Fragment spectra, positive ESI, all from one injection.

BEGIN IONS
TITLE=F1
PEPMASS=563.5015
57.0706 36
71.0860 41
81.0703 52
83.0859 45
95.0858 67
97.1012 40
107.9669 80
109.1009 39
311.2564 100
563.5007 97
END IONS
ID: Small ions: 109.1009 C8H13+, 97.1012 C7H13+, 95.0858 C7H11+, 83.0859 C6H11+, 81.0703 C6H9+, 71.0860 C5H11+, 57.0706 C4H9+. Formula: undetermined. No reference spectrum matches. It comes off at 15.1 min.

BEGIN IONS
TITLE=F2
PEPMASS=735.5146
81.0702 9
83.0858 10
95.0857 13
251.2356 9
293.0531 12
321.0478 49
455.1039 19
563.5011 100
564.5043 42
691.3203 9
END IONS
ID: Small ions: 95.0857 C7H11+, 83.0858 C6H11+, 81.0702 C6H9+. Formula: undetermined. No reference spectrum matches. It comes off at 15.1 min.

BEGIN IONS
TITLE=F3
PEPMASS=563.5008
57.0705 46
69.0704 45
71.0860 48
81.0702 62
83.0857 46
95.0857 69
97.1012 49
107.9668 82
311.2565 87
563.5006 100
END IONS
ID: Small ions: 97.1012 C7H13+, 95.0857 C7H11+, 83.0857 C6H11+, 81.0702 C6H9+, 71.0860 C5H11+, 69.0704 C5H9+, 57.0705 C4H9+. Formula: undetermined. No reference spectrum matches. It comes off at 15.3 min.

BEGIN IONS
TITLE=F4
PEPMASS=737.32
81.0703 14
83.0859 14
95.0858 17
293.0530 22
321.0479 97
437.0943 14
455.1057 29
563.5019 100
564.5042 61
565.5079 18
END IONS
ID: Small ions: 95.0858 C7H11+, 83.0859 C6H11+, 81.0703 C6H9+. Formula: undetermined. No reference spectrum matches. It comes off at 15.3 min.

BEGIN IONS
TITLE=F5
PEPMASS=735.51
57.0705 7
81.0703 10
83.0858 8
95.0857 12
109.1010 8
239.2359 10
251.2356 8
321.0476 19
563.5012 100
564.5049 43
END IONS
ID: Small ions: 109.1010 C8H13+, 95.0857 C7H11+, 83.0858 C6H11+, 81.0703 C6H9+, 57.0705 C4H9+. Formula: undetermined. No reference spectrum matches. It comes off at 15.3 min.

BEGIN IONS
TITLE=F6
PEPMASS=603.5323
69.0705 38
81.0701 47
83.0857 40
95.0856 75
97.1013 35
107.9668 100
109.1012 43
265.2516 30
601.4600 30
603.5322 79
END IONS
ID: Small ions: 109.1012 C8H13+, 97.1013 C7H13+, 95.0856 C7H11+, 83.0857 C6H11+, 81.0701 C6H9+, 69.0705 C5H9+. Formula: undetermined. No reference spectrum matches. It comes off at 15.3 min.

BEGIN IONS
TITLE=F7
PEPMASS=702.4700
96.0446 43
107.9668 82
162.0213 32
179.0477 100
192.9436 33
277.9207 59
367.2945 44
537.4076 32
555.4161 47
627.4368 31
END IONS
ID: Small ions: 96.0446 C5H6NO+. Formula: undetermined. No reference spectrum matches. It comes off at 15.4 min.

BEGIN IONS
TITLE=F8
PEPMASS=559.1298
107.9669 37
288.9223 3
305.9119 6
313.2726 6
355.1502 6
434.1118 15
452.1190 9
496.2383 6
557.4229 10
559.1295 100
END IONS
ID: Formula: undetermined. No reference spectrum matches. It comes off at 15.4 min.

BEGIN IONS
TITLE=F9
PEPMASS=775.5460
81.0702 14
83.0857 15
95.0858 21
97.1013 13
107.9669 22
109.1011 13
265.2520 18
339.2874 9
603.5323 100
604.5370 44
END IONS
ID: Small ions: 109.1011 C8H13+, 97.1013 C7H13+, 95.0858 C7H11+, 83.0857 C6H11+, 81.0702 C6H9+. Formula: undetermined. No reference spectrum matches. It comes off at 15.4 min.

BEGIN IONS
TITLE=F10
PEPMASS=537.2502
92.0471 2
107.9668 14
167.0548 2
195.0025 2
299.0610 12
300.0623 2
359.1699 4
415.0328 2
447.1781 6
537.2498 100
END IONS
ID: Formula: undetermined. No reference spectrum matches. It comes off at 15.4 min.

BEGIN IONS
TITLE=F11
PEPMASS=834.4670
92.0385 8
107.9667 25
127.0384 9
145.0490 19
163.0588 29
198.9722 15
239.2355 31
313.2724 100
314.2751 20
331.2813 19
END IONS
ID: Formula: undetermined. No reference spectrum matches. It comes off at 15.4 min.

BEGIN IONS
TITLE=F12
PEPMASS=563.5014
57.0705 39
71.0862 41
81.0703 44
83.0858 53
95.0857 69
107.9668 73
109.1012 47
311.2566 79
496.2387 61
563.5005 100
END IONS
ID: Small ions: 109.1012 C8H13+, 95.0857 C7H11+, 83.0858 C6H11+, 81.0703 C6H9+, 71.0862 C5H11+, 57.0705 C4H9+. Formula: undetermined. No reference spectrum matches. It comes off at 15.4 min.

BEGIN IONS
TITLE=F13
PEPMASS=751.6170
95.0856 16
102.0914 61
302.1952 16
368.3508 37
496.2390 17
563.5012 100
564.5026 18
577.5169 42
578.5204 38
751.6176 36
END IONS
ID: Small ions: 95.0856 C7H11+. Formula: undetermined. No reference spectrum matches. It comes off at 15.4 min.

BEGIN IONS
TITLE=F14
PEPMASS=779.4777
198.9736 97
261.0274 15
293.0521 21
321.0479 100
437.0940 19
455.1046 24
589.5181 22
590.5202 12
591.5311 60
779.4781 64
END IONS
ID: Formula: undetermined. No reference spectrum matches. It comes off at 15.4 min.

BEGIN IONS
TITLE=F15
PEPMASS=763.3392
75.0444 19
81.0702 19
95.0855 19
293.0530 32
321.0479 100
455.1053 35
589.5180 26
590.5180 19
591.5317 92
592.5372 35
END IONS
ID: Small ions: 95.0855 C7H11+, 81.0702 C6H9+, 75.0444 C3H7O2+. Formula: undetermined. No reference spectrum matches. It comes off at 15.5 min.

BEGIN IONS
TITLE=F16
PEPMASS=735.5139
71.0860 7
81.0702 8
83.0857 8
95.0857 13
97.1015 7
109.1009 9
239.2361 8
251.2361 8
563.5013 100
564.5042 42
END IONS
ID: Small ions: 109.1009 C8H13+, 97.1015 C7H13+, 95.0857 C7H11+, 83.0857 C6H11+, 81.0702 C6H9+, 71.0860 C5H11+. Formula: undetermined. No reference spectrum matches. It comes off at 15.5 min.

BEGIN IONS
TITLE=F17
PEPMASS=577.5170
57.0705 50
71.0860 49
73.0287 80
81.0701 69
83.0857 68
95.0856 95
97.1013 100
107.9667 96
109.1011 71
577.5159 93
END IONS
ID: Small ions: 109.1011 C8H13+, 97.1013 C7H13+, 95.0856 C7H11+, 83.0857 C6H11+, 81.0701 C6H9+, 73.0287 C3H5O2+, 71.0860 C5H11+, 57.0705 C4H9+. Formula: undetermined. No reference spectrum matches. It comes off at 15.5 min.

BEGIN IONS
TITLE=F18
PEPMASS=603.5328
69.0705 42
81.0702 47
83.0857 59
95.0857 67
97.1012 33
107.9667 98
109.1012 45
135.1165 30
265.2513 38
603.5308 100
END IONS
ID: Small ions: 135.1165 C10H15+, 109.1012 C8H13+, 97.1012 C7H13+, 95.0857 C7H11+, 83.0857 C6H11+, 81.0702 C6H9+, 69.0705 C5H9+. Formula: undetermined. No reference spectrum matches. It comes off at 15.5 min.

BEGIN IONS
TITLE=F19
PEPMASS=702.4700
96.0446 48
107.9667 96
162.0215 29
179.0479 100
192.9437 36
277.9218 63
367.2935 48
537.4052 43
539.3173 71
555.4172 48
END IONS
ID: Small ions: 96.0446 C5H6NO+. Formula: undetermined. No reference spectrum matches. It comes off at 15.5 min.

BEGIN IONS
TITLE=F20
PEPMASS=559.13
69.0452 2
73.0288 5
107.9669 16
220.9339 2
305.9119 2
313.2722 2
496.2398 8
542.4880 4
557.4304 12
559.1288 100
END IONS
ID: Small ions: 73.0288 C3H5O2+, 69.0452 C3H5N2+. Formula: undetermined. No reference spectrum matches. It comes off at 15.5 min.

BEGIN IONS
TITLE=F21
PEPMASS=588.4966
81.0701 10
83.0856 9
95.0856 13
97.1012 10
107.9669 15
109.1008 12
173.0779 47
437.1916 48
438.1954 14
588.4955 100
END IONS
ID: Small ions: 109.1008 C8H13+, 97.1012 C7H13+, 95.0856 C7H11+, 83.0856 C6H11+, 81.0701 C6H9+. Formula: undetermined. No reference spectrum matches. It comes off at 15.5 min.

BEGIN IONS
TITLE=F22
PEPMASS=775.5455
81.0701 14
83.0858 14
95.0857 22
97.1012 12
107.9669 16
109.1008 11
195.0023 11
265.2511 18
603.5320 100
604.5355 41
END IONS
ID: Small ions: 109.1008 C8H13+, 97.1012 C7H13+, 95.0857 C7H11+, 83.0858 C6H11+, 81.0701 C6H9+. Formula: undetermined. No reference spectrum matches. It comes off at 15.5 min.

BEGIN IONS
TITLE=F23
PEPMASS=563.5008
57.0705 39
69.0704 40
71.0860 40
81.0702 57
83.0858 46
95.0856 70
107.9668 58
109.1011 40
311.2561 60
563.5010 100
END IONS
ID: Small ions: 109.1011 C8H13+, 95.0856 C7H11+, 83.0858 C6H11+, 81.0702 C6H9+, 71.0860 C5H11+, 69.0704 C5H9+, 57.0705 C4H9+. Formula: undetermined. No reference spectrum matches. It comes off at 15.6 min.

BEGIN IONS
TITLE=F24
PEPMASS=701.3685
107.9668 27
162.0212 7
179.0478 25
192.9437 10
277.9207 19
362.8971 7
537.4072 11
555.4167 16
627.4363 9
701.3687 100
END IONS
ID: Formula: undetermined. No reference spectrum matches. It comes off at 15.6 min.

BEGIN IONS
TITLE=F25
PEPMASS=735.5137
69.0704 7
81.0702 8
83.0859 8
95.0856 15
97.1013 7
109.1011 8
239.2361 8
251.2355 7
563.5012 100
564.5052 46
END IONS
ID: Small ions: 109.1011 C8H13+, 97.1013 C7H13+, 95.0856 C7H11+, 83.0859 C6H11+, 81.0702 C6H9+, 69.0704 C5H9+. Formula: undetermined. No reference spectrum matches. It comes off at 15.6 min.

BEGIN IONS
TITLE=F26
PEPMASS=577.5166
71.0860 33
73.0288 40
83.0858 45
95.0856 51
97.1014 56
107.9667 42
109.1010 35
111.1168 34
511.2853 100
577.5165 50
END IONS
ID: Small ions: 111.1168 C8H15+, 109.1010 C8H13+, 97.1014 C7H13+, 95.0856 C7H11+, 83.0858 C6H11+, 73.0288 C3H5O2+, 71.0860 C5H11+. Formula: undetermined. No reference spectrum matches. It comes off at 15.6 min.

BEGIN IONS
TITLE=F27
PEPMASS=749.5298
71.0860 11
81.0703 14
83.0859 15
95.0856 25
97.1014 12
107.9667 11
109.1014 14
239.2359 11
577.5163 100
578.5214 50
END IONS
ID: Small ions: 109.1014 C8H13+, 97.1014 C7H13+, 95.0856 C7H11+, 83.0859 C6H11+, 81.0703 C6H9+, 71.0860 C5H11+. Formula: undetermined. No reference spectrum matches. It comes off at 15.6 min.

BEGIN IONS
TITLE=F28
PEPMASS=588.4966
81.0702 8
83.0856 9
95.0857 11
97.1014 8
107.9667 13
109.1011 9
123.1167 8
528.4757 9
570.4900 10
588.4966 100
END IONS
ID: Small ions: 123.1167 C9H15+, 109.1011 C8H13+, 97.1014 C7H13+, 95.0857 C7H11+, 83.0856 C6H11+, 81.0702 C6H9+. Formula: undetermined. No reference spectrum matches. It comes off at 15.7 min.

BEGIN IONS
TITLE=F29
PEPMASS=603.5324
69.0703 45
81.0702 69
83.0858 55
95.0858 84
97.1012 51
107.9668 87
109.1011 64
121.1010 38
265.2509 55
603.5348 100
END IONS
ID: Small ions: 121.1010 C9H13+, 109.1011 C8H13+, 97.1012 C7H13+, 95.0858 C7H11+, 83.0858 C6H11+, 81.0702 C6H9+, 69.0703 C5H9+. Formula: undetermined. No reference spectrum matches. It comes off at 15.7 min.

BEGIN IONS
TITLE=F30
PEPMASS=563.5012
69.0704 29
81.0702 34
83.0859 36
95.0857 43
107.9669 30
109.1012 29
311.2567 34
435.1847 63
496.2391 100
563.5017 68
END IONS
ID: Small ions: 109.1012 C8H13+, 95.0857 C7H11+, 83.0859 C6H11+, 81.0702 C6H9+, 69.0704 C5H9+. Formula: undetermined. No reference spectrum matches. It comes off at 15.7 min.

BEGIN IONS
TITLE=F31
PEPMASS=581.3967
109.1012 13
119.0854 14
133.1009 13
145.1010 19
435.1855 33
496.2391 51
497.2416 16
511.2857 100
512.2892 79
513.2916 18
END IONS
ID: Small ions: 145.1010 C11H13+, 133.1009 C10H13+, 119.0854 C9H11+, 109.1012 C8H13+. Formula: undetermined. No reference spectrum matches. It comes off at 15.9 min.

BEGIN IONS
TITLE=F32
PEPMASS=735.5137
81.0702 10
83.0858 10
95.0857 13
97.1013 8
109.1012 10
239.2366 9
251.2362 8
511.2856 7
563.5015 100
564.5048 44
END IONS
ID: Small ions: 109.1012 C8H13+, 97.1013 C7H13+, 95.0857 C7H11+, 83.0858 C6H11+, 81.0702 C6H9+. Formula: undetermined. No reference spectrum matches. It comes off at 15.9 min.

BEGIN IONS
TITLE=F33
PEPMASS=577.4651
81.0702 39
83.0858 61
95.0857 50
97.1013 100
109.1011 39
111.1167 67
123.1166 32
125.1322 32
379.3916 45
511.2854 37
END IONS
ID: Small ions: 125.1322 C9H17+, 123.1166 C9H15+, 111.1167 C8H15+, 109.1011 C8H13+, 97.1013 C7H13+, 95.0857 C7H11+, 83.0858 C6H11+, 81.0702 C6H9+. Formula: undetermined. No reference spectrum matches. It comes off at 15.9 min.

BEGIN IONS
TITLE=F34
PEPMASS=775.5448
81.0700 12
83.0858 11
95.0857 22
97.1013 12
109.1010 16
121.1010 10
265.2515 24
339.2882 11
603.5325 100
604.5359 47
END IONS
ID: Small ions: 121.1010 C9H13+, 109.1010 C8H13+, 97.1013 C7H13+, 95.0857 C7H11+, 83.0858 C6H11+, 81.0700 C6H9+. Formula: undetermined. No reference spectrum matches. It comes off at 15.9 min.

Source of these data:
Source: Nostoc punctiforme
MS platform: Q Exactive
Preparation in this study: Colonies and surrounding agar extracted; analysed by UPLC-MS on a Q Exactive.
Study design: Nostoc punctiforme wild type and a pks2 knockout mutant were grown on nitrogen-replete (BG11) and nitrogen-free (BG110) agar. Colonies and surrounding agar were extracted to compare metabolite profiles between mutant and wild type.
Strain: ATCC 29133 (PCC 73102)
Extract: colony and surrounding agar
Genotype: wild type
Data set: Nostoc punctiforme ATCC 29133
